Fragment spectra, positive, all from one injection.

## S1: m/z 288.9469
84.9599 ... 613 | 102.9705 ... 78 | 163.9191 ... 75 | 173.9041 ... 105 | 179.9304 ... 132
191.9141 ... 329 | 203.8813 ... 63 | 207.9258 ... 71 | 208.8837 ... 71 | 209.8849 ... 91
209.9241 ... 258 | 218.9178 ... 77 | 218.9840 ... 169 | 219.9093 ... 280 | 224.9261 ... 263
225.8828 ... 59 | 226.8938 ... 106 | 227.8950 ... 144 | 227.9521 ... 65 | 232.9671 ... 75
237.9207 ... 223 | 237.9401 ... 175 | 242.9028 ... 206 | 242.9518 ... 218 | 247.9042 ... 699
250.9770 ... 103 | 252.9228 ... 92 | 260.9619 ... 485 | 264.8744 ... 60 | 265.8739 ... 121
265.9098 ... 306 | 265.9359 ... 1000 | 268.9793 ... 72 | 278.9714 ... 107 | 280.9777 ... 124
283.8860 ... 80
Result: Reads as inorganic or metal-containing ion. RT 34 s.

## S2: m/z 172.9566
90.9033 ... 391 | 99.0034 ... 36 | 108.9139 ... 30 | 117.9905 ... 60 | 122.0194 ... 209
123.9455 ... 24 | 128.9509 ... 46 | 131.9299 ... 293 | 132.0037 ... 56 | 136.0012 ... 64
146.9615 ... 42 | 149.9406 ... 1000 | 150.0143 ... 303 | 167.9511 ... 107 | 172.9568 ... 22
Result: Reads as inorganic or metal-containing ion. RT 40 s.

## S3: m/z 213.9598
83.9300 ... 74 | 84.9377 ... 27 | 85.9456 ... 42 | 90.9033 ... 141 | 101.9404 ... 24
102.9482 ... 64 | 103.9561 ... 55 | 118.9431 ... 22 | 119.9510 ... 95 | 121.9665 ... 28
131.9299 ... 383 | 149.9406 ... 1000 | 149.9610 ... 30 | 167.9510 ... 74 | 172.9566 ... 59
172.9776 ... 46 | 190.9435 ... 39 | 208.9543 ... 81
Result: Reads as inorganic or metal-containing ion. RT 37 s.

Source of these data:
Source given for the study: environmental samples
Instrument: Q Exactive
Study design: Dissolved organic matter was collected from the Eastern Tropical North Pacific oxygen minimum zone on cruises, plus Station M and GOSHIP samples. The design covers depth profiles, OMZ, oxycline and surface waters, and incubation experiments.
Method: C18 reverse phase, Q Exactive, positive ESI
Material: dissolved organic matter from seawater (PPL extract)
Extract: solid phase extraction (PPL), methanol
Title: Lab ETNP 2017 and 2018
Accession: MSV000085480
